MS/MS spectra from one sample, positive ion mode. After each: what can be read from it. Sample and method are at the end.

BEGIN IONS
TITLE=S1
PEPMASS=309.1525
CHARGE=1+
309.1519 100 C12H22N4NaO4+ precursor
301.9728 2
279.1414 26 C11H20N4NaO3+ (loss of CH2O)
268.3170 3
261.1303 4 C11H18N4NaO2+ (loss of CH4O2)
224.8057 2
222.1202 10 C9H17N3NaO2+ (loss of C3H5NO2)
210.0841 3 C7H13N3NaO3+ (loss of C5H9NO)
181.1573 2
135.0838 3
107.0229 2 C5H3N2O+
59.0487 7 C3H7O+
END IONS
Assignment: Ion C12H22N4NaO4+, likely [M+Na]+ of C12H22N4O4; structure open. Confidence 0.83. Eluted at 9.0 min. Collision energy 35.

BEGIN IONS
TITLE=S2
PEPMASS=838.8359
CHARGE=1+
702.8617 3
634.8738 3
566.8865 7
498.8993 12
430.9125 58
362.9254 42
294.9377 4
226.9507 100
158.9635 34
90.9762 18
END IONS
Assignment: Likely salt cluster ion: C12H8O20F6Na11+. This scan alone may not settle the call. Confidence 0.88. Eluted at 8.9 min. Collision energy 35.

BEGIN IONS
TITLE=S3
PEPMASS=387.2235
387.2253 26 C17H31N4O6+ precursor
339.0476 21
268.8610 22
179.8166 19
171.1121 19 C8H15N2O2+
70.0647 100 C4H8N+
END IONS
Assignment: Ion C17H31N4O6+, likely [M+H]+ of C17H30N4O6; structure open. Class: Polypeptides. This scan alone may not settle the call. Confidence 0.92. Eluted at 8.8 min. Collision energy 35.

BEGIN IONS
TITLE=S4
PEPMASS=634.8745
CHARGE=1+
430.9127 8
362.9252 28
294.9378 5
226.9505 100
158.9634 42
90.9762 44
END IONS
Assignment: Reads as inorganic or metal-containing ion. Confidence 0.80. Eluted at 8.9 min. Collision energy 35.

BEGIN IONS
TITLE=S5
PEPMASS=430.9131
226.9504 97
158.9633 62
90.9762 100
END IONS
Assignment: Likely salt cluster ion: C6H6O12Na7+. Confidence 0.84. Eluted at 8.9 min. Collision energy 35.

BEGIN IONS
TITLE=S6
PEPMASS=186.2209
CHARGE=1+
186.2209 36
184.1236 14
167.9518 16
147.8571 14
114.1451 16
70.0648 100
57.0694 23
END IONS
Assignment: The ion is C12H28N+. Eluted at 8.8 min. Collision energy 35.

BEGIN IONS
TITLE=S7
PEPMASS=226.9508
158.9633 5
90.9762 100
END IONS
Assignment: Likely salt cluster ion: C3H3O6Na4+. Confidence 0.97. Eluted at 9.0 min. Collision energy 35.

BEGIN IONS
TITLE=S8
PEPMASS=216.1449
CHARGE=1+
216.1446 57 C8H18N5O2+ precursor
201.7670 3
199.1185 8 C8H15N4O2+ (loss of NH3)
190.0153 3
182.0917 22
160.0774 3
157.0965 100 C7H13N2O2+ (piece *CCCCC(=O)NCC(N)=O)
156.1123 10 C7H14N3O+ (loss of CH4N2O)
154.0964 3
151.8367 3
140.0698 11
139.9328 3
139.0858 6 C7H11N2O+ (loss of CH7N3O)
122.0521 4
115.0860 8 C5H11N2O+
112.0751 77 C6H10NO+
111.0911 6 C6H11N2+
100.0752 43 C5H10NO+
98.0594 12 C5H8NO+
84.0804 6 C5H10N+
82.0647 15 C5H8N+
75.0549 21 C2H7N2O+
70.0647 32 C4H8N+
69.0695 6 C5H9+
60.0553 3
56.9216 3
56.0492 5 C3H6N+
55.0539 9 C4H7+
END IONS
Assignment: Likely NC(=O)CNC(=O)CCCCN=C(N)N (C8H17N5O2, [M+H]+). Class: Carboxylic acids and derivatives. Confidence 0.70. Eluted at 8.9 min. Collision energy 35.
Possible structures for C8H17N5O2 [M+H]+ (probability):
- NC(=O)CNC(=O)CCCCN=C(N)N: 0.70
- NCC(=O)NC(C=O)CCCN=C(N)N: 0.05
- not listed: 0.25

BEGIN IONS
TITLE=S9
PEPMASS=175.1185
175.1181 42 C6H15N4O2+ precursor
149.8181 22
130.0970 36 C5H12N3O+ (loss of CH3NO)
116.0699 100 C5H10NO2+ (loss of CH5N3)
111.0338 21
98.0595 40 C5H8NO+ (loss of CH7N3O)
87.0437 30 C4H7O2+ (loss of C2H8N4)
71.0488 56 C4H7O+
70.0648 51 C4H8N+
62.0842 22
57.9054 21
END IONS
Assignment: [M+H]+ of C6H14N4O2; best candidate, uncertain: Arginine, NC(N)=NCCCC(N)C(=O)O. Confidence 0.56. Eluted at 8.8 min. Collision energy 35.
Possible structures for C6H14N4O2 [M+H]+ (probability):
- Arginine, NC(N)=NCCCC(N)C(=O)O: 0.56
- 5-amino-5-(diaminomethylideneamino)pentanoic acid, NC(N)=NC(N)CCCC(=O)O: 0.04
- not listed: 0.40

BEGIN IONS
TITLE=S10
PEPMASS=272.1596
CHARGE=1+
272.1593 6 C12H22N3O4+ precursor
197.1279 11 C10H17N2O2+ (loss of C2H5NO2)
175.1069 4
169.1328 41 C9H17N2O+
72.0804 11 C4H10N+
70.0647 100 C4H8N+
END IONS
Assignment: Likely Pro-Val-Gly, CC(C)C(NC(=O)C1CCCN1)C(=O)NCC(=O)O or a close isomer (C12H21N3O4, [M+H]+). Confidence 0.80. Eluted at 8.9 min. Collision energy 35.
Possible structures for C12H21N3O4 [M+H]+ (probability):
- Pro-Val-Gly, CC(C)C(NC(=O)C1CCCN1)C(=O)NCC(=O)O: 0.80
- not listed: 0.20

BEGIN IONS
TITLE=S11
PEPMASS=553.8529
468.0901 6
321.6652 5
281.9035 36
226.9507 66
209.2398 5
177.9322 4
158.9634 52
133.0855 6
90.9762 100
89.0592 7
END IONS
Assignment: Reads as inorganic or metal-containing ion. Confidence 0.80. Eluted at 8.9 min. Collision energy 35.

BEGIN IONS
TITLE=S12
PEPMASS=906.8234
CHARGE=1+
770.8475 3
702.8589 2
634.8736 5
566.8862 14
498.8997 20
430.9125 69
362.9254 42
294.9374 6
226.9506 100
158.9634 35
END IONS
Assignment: Likely salt cluster ion: C13H13O26Na14+. Confidence 0.90. Eluted at 8.9 min. Collision energy 35.

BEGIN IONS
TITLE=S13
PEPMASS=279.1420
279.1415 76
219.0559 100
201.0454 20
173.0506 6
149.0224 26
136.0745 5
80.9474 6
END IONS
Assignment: The ion is C11H20N4NaO3+. This ion alone may not settle the call. The spectrum may be mixed. Eluted at 8.9 min. Collision energy 35.

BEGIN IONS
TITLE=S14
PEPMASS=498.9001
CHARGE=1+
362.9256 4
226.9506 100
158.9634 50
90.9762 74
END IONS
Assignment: Likely salt cluster ion: C7H3O10F6Na6+. Confidence 0.96. Eluted at 9.0 min. Collision energy 35.

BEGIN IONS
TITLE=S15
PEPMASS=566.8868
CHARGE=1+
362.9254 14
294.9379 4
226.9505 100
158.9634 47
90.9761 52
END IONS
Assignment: Reads as inorganic or metal-containing ion. Confidence 0.80. Eluted at 9.0 min. Collision energy 35.

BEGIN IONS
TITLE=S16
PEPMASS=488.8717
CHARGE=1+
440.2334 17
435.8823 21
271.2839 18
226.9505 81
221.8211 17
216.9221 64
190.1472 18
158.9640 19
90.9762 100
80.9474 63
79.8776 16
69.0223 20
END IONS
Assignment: Reads as inorganic or metal-containing ion. Confidence 0.80. Eluted at 8.9 min. Collision energy 35.

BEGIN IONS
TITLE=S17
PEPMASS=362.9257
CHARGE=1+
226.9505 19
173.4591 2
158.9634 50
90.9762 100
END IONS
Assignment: Reads as inorganic or metal-containing ion. Confidence 0.80. Eluted at 9.0 min. Collision energy 35.

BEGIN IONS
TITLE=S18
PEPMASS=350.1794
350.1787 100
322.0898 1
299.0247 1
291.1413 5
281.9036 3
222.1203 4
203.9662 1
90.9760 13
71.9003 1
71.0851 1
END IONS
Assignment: Tentative composition C14H25N5NaO4+. This ion alone may not settle the call. Eluted at 9.0 min. Collision energy 35.

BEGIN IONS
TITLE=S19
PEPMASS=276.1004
212.1375 22 C10H18N3O2+ (loss of O2S)
200.0846 100 C8H14N3OS+ (loss of C2H4O3)
141.0113 35 C5H5N2OS+
129.1016 19 C6H13N2O+
117.9992 18
74.0877 20
74.0596 33 C3H8NO+
56.0491 25 C3H6N+
END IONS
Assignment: Tentative composition C10H18N3O4S+. Confidence 0.57. The spectrum may be mixed. Eluted at 8.8 min. Collision energy 35.

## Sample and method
Organism or sample type: Homo sapiens
Instrument: Obitrap ID-X Tribrid
Study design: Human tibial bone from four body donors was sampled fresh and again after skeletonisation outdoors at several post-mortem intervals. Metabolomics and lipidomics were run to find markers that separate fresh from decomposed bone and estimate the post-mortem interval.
This injection: material: tibial bone; decomposition stage: Skeletonised; method: HILIC, positive ESI, metabolomics; time: 790 days post-mortem; clinical group: deceased body donor
Dataset: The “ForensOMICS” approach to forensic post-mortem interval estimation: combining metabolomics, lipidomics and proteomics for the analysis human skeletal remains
